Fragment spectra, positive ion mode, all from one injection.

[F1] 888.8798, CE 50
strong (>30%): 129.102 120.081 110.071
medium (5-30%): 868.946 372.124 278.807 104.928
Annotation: Low-mass fragments fit 129.102 C6H13N2O+, 120.081 C8H10N+, 110.071 C5H8N3+. Possible markers: 120.081 (phenylalanine immonium), 110.071 (histidine immonium). No confident formula. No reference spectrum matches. The spectrum may be mixed. Retention time: 15.9 min.

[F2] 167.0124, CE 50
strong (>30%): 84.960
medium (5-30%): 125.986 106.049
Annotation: Reads as calcium adduct ion (CaC5H7N2O2+). This scan alone may not settle the call. Retention time: 15.9 min.

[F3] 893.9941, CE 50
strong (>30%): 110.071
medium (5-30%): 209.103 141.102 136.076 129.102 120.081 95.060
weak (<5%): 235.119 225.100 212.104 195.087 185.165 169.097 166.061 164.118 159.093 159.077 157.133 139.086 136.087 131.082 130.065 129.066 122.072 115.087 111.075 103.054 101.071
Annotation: Low-mass fragments fit 141.102 C7H13N2O+, 136.076 C8H10NO+, 129.102 C6H13N2O+, 120.081 C8H10N+, 110.071 C5H8N3+, 95.060 C5H7N2+. Possible markers: 120.081 (phenylalanine immonium), 110.071 (histidine immonium). No confident formula. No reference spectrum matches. The spectrum may be mixed. Retention time: 15.9 min.

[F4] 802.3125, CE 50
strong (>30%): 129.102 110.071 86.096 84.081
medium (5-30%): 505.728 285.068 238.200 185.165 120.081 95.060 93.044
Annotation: Low-mass fragments fit 129.102 C6H13N2O+, 120.081 C8H10N+, 110.071 C5H8N3+, 95.060 C5H7N2+, 93.044 C5H5N2+, 86.096 C5H12N+, 84.081 C5H10N+. Possible markers: 120.081 (phenylalanine immonium), 110.071 (histidine immonium), 86.096 (leucine or isoleucine immonium). No confident formula. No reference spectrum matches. The spectrum may be mixed. Retention time: 15.9 min.

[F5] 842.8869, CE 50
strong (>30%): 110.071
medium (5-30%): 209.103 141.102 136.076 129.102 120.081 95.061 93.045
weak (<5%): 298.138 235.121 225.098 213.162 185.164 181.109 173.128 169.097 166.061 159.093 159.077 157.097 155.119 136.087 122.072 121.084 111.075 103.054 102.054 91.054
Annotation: Low-mass fragments fit 141.102 C7H13N2O+, 136.076 C8H10NO+, 129.102 C6H13N2O+, 120.081 C8H10N+, 110.071 C5H8N3+, 95.061 C5H7N2+, 93.045 C5H5N2+. Possible markers: 120.081 (phenylalanine immonium), 110.071 (histidine immonium). No confident formula. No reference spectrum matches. The spectrum may be mixed. Retention time: 15.9 min.

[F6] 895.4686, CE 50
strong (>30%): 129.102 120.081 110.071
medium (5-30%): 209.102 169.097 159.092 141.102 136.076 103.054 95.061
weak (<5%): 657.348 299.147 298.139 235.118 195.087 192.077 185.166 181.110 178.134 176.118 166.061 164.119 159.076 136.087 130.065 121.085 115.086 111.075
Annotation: Low-mass fragments fit 169.097 C8H13N2O2+, 159.092 C10H11N2+, 141.102 C7H13N2O+, 136.076 C8H10NO+, 129.102 C6H13N2O+, 120.081 C8H10N+, 110.071 C5H8N3+, 103.054 C8H7+. Possible markers: 120.081 (phenylalanine immonium), 110.071 (histidine immonium). No confident formula. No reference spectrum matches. Retention time: 15.9 min.

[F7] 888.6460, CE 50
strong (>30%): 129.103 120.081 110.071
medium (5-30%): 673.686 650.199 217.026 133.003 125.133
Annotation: Low-mass fragments fit 129.103 C6H13N2O+, 120.081 C8H10N+, 110.071 C5H8N3+. Possible markers: 120.081 (phenylalanine immonium), 110.071 (histidine immonium). No confident formula. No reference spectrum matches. The spectrum may be mixed. Retention time: 15.9 min.

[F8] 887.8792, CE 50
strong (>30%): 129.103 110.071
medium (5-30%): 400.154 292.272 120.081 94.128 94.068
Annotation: Low-mass fragments fit 120.081 C8H10N+, 110.071 C5H8N3+. Possible markers: 120.081 (phenylalanine immonium), 110.071 (histidine immonium). No confident formula. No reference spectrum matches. The spectrum may be mixed. Retention time: 15.9 min.

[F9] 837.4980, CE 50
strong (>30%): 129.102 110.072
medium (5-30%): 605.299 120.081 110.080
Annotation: Low-mass fragments fit 129.102 C6H13N2O+, 110.072 C5H8N3+. Possible markers: 110.072 (histidine immonium). No confident formula. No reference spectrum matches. The spectrum may be mixed. Retention time: 15.9 min.

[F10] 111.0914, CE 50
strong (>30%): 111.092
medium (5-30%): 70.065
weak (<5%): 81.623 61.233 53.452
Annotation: Ion formula C6H11N2+; adduct and structure open. This scan alone may not settle the call. Retention time: 15.9 min.
Annotated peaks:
m/z 70.065 C4H8N+ (C2H3N lost)
m/z 111.092 precursor

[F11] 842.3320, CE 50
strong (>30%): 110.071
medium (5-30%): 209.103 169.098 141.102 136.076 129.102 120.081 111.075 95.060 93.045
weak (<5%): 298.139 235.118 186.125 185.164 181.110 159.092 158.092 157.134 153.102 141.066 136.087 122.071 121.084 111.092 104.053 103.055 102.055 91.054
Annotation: Low-mass fragments fit 141.102 C7H13N2O+, 136.076 C8H10NO+, 129.102 C6H13N2O+, 120.081 C8H10N+, 110.071 C5H8N3+, 95.060 C5H7N2+, 93.045 C5H5N2+. Possible markers: 120.081 (phenylalanine immonium), 110.071 (histidine immonium). No confident formula. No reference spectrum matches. The spectrum may be mixed. Retention time: 15.9 min.

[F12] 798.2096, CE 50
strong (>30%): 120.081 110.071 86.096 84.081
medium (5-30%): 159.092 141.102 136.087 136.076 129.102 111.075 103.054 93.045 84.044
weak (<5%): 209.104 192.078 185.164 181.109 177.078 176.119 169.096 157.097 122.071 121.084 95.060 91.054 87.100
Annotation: Low-mass fragments fit 141.102 C7H13N2O+, 136.087 C7H10N3+, 136.076 C8H10NO+, 129.102 C6H13N2O+, 120.081 C8H10N+, 110.071 C5H8N3+, 103.054 C8H7+, 93.045 C5H5N2+, 86.096 C5H12N+, 84.081 C5H10N+, 84.044 C4H6NO+. Possible markers: 120.081 (phenylalanine immonium), 110.071 (histidine immonium), 86.096 (leucine or isoleucine immonium). No confident formula. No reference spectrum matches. The spectrum may be mixed. Retention time: 15.9 min.

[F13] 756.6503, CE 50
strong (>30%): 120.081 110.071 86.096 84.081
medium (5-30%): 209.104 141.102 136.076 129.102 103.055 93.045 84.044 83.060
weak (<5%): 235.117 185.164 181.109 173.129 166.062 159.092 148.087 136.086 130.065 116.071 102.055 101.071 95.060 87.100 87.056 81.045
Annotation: Low-mass fragments fit 141.102 C7H13N2O+, 136.076 C8H10NO+, 129.102 C6H13N2O+, 120.081 C8H10N+, 110.071 C5H8N3+, 93.045 C5H5N2+, 86.096 C5H12N+, 84.081 C5H10N+, 84.044 C4H6NO+, 83.060 C4H7N2+. Possible markers: 120.081 (phenylalanine immonium), 110.071 (histidine immonium), 86.096 (leucine or isoleucine immonium). No confident formula. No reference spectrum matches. The spectrum may be mixed. Retention time: 15.9 min.

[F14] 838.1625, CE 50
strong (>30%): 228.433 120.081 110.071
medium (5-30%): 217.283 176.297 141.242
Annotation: Tentative composition C25H43N7O17P3S+. This scan alone may not settle the call. Retention time: 15.9 min.
Annotated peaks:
m/z 110.071 C5H8N3+
m/z 120.081 C8H10N+
Structure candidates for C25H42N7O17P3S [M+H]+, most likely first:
0.17 butanoyl-CoA, CCCC(=O)SCCNC(=O)CCNC(=O)C(O)C(C)(C)COP(=O)(O)OP(=O)(O)OCC1OC(n2cnc3c(N)ncnc32)C(O)C1OP(=O)(O)O
0.83 none of these

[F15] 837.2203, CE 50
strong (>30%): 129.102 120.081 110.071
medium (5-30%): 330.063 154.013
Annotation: Low-mass fragments fit 154.013 C6H4NO4+, 129.102 C6H13N2O+, 120.081 C8H10N+, 110.071 C5H8N3+. Possible markers: 120.081 (phenylalanine immonium), 110.071 (histidine immonium). No confident formula. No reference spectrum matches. The spectrum may be mixed. Retention time: 15.9 min.

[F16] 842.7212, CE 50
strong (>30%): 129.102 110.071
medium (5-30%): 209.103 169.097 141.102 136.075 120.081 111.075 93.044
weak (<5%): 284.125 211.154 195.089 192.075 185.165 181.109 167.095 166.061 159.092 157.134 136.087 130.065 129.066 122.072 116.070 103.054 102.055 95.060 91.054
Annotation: Low-mass fragments fit 169.097 C8H13N2O2+, 141.102 C7H13N2O+, 136.075 C8H10NO+, 129.102 C6H13N2O+, 120.081 C8H10N+, 110.071 C5H8N3+, 93.044 C5H5N2+. Possible markers: 120.081 (phenylalanine immonium), 110.071 (histidine immonium). No confident formula. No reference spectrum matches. The spectrum may be mixed. Retention time: 15.9 min.

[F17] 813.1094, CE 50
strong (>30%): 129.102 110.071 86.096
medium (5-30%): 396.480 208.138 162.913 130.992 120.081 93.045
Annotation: Low-mass fragments fit 129.102 C6H13N2O+, 120.081 C8H10N+, 110.071 C5H8N3+, 93.045 C5H5N2+, 86.096 C5H12N+. Possible markers: 120.081 (phenylalanine immonium), 110.071 (histidine immonium), 86.096 (leucine or isoleucine immonium). No confident formula. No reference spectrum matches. The spectrum may be mixed. Retention time: 15.9 min.

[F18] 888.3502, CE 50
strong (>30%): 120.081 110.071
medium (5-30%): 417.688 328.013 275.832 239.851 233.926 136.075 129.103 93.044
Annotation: Low-mass fragments fit 136.075 C8H10NO+, 129.103 C6H13N2O+, 110.071 C5H8N3+, 93.044 C5H5N2+. Possible markers: 136.075 (tyrosine immonium), 110.071 (histidine immonium). No confident formula. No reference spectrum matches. The spectrum may be mixed. Retention time: 15.9 min.

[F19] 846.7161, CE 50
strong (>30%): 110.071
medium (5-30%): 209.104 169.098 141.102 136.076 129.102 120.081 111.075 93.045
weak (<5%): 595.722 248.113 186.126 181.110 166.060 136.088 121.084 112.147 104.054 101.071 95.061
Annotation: Low-mass fragments fit 169.098 C8H13N2O2+, 141.102 C7H13N2O+, 136.076 C8H10NO+, 129.102 C6H13N2O+, 120.081 C8H10N+, 110.071 C5H8N3+, 93.045 C5H5N2+. Possible markers: 120.081 (phenylalanine immonium), 110.071 (histidine immonium). No confident formula. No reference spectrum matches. The spectrum may be mixed. Retention time: 15.9 min.

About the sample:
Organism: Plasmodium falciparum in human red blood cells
Mass spectrometer: Thermo Orbitrap Exploris 240
Dose: 41 µM
Time: 12 h
Health: infected
Material: red blood cells
Strain: PfD7-GFP
Sample metadata: chromatography: HILIC; Atlantis Premier BEH Z-HILIC (100 x 2.1mm, 1.7um)
Data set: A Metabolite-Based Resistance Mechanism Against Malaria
